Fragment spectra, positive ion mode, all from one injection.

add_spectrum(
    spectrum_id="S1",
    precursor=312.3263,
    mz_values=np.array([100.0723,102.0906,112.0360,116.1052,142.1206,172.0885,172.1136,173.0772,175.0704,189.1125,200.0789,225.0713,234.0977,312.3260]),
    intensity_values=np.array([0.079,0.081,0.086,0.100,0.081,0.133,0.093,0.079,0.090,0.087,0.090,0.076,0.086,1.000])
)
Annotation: Tentative composition C20H42NO+. This scan alone may not settle the call. tR 607 s.

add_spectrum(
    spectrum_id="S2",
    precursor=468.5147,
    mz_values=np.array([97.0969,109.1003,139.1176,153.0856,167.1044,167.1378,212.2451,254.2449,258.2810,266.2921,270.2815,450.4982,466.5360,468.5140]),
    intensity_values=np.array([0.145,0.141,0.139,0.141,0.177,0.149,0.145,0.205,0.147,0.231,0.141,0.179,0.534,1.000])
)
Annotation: Tentative composition C31H66NO+. This scan alone may not settle the call. Much of the strong signal is not assigned to this ion. tR 609 s.

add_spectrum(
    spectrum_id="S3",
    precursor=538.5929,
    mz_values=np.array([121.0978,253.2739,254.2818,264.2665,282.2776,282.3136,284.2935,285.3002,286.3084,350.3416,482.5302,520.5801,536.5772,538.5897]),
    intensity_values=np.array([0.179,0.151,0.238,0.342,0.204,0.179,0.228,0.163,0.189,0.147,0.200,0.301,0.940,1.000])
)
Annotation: Tentative composition C36H76NO+. tR 630 s.

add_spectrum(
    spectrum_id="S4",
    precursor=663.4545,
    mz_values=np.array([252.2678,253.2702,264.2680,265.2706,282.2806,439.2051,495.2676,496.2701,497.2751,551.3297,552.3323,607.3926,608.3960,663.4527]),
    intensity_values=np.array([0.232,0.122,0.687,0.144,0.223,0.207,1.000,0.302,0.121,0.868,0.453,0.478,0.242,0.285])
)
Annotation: Tentatively Tris(2,4-di-tert-butylphenyl)phosphate, CC(C)(C)c1ccc(OP(=O)(Oc2ccc(C(C)(C)C)cc2C(C)(C)C)Oc2ccc(C(C)(C)C)cc2C(C)(C)C)c(C(C)(C)C)c1 or a related isomer (C42H63O4P, [M+H]+). Confidence 0.57. tR 636 s.
Possible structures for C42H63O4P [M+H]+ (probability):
  Tris(2,4-di-tert-butylphenyl)phosphate, CC(C)(C)c1ccc(OP(=O)(Oc2ccc(C(C)(C)C)cc2C(C)(C)C)Oc2ccc(C(C)(C)C)cc2C(C)(C)C)c(C(C)(C)C)c1 (43%)
  tris(2,6-ditert-butylphenyl) phosphate, CC(C)(C)c1cccc(C(C)(C)C)c1OP(=O)(Oc1c(C(C)(C)C)cccc1C(C)(C)C)Oc1c(C(C)(C)C)cccc1C(C)(C)C (4%)
  none of these (53%)
Peaks:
  663.4527: precursor
  608.3960: C38H57O4P+•
  607.3926: C38H56O4P+ (C4H8 lost)
  552.3323: C34H49O4P+•
  551.3297: C34H48O4P+
  495.2676: C30H40O4P+
  439.2051: C26H32O4P+

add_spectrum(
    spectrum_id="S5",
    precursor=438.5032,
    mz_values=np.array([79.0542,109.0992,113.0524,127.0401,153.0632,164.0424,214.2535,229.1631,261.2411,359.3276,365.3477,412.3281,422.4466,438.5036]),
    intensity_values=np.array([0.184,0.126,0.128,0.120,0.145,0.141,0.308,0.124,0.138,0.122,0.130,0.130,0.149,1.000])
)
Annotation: Tentative composition C30H64N+. Much of the strong signal is not assigned to this ion. tR 661 s.

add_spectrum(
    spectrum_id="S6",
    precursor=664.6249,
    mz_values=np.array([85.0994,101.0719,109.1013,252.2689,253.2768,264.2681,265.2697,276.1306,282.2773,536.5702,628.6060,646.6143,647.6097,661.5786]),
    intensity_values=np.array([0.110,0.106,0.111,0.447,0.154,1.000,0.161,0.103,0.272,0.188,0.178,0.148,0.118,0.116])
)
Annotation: C42H82NO4+; most likely C42H81NO4 as [M+H]+. No structure assigned. Confidence 0.79. tR 688 s.
Peaks:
  646.6143: C42H80NO3+ (H2O lost)
  628.6060: C42H78NO2+ (2 H2O lost)
  282.2773: C18H36NO+
  264.2681: C18H34N+
  252.2689: C17H34N+
  109.1013: C8H13+

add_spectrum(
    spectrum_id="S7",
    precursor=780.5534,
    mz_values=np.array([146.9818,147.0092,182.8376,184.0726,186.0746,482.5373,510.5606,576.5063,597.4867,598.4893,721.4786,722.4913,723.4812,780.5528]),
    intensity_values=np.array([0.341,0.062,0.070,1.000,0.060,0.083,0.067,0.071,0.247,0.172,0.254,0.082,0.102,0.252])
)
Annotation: Tentative composition C42H80NNaO8P+. Confidence 0.62. tR 691 s.
Peaks:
  780.5528: precursor
  723.4812: C38H71NNaO8P+•
  721.4786: C39H71NaO8P+ (C3H9N lost)
  598.4893: C33H70NNaO4P+
  510.5606: C34H72NO+
  146.9818: C2H5NaO4P+

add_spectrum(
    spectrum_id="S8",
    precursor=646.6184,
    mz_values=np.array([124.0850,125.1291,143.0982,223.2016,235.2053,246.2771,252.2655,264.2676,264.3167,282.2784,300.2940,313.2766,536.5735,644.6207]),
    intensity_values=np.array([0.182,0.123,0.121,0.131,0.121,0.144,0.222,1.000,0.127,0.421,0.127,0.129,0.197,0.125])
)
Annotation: Not annotated. tR 699 s.

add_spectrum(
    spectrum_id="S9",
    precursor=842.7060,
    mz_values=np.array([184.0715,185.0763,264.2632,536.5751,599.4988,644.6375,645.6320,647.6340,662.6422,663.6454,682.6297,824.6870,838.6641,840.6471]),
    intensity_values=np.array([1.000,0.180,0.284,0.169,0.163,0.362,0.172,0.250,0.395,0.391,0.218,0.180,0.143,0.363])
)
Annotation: Precursor loses C6H12O6 to 662.6422. tR 707 s.

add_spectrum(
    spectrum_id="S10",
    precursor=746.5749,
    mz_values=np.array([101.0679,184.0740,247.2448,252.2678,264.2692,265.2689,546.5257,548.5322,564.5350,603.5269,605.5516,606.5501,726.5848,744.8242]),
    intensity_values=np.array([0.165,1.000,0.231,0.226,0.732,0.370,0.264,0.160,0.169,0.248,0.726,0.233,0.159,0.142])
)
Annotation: Tentative composition C41H81NO8P+. This scan alone may not settle the call. Confidence 0.71. tR 728 s.
Peaks:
  605.5516: C39H73O4+
  564.5350: C36H70NO3+
  546.5257: C36H68NO2+
  264.2692: C18H34N+
  252.2678: C17H34N+

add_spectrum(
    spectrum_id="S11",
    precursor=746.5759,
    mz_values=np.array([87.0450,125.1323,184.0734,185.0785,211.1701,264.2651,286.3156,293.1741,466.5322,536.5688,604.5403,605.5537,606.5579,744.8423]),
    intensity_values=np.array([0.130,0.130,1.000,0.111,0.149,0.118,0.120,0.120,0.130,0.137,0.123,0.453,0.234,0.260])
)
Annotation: Precursor loses C2H8NO4P to 605.5537. By mass alone: 125.1323 C9H17+. tR 744 s.

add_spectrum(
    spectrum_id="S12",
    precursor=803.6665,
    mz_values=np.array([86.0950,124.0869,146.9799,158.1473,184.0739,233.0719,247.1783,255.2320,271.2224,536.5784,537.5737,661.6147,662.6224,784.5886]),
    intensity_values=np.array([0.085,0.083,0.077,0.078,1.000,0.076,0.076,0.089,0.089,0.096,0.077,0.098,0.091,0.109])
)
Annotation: Tentative composition C45H92N2O7P+. tR 745 s.
Peaks:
  662.6224: C39H85NO4P+
  537.5737: C35H73N2O+
  536.5784: C36H74NO+
  255.2320: C16H31O2+

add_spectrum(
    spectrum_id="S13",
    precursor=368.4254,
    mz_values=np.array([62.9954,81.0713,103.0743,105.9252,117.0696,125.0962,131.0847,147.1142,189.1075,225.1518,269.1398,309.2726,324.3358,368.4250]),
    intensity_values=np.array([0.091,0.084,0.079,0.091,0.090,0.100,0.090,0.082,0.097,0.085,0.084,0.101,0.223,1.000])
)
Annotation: Tentative composition C25H54N+. tR 748 s.

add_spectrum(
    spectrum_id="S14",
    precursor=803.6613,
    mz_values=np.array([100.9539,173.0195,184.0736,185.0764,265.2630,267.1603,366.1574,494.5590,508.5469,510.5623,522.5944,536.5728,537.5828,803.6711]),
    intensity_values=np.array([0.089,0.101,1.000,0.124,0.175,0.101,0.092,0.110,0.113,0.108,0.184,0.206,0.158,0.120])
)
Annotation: Tentative composition C45H92N2O7P+. tR 754 s.
Peaks:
  803.6711: precursor
  536.5728: C36H74NO+
  522.5944: C36H76N+
  510.5623: C34H72NO+
  508.5469: C34H70NO+
  265.2630: C17H33N2+

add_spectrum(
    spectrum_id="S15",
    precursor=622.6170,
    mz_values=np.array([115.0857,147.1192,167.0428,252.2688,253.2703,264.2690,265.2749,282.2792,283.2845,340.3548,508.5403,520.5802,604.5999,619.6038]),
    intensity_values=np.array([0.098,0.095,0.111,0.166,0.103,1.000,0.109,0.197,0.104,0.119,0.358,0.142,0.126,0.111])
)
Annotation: Tentatively the lipid Cer 40:1;O2 (C40H79NO3, [M+H]+). This scan alone may not settle the call. Confidence 0.68. tR 757 s.
Peaks:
  604.5999: C40H78NO2+ (H2O lost)
  520.5802: C36H74N+
  340.3548: C22H46NO+
  282.2792: C18H36NO+
  264.2690: C18H34N+
  252.2688: C17H34N+

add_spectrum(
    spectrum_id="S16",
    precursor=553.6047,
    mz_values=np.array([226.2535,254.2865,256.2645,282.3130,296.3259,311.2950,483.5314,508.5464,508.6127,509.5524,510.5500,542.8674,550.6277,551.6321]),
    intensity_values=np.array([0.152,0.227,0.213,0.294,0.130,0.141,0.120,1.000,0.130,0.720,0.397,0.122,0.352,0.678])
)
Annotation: Precursor loses C2H7N to 508.5464. tR 763 s.

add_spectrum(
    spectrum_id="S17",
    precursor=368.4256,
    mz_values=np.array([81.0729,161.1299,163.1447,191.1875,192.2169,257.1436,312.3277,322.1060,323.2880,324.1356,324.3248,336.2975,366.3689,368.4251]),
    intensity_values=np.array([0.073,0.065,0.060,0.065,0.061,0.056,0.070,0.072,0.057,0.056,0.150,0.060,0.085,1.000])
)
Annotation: Tentative composition C25H54N+. This scan alone may not settle the call. tR 779 s.

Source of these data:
Species named by the depositors: Pseudomonas aeruginosa group
Acquired on: maXis
Sample metadata: material: sputum culture in artificial CF medium; setting: pH 5.5
Dataset: WinCF pH Experiments
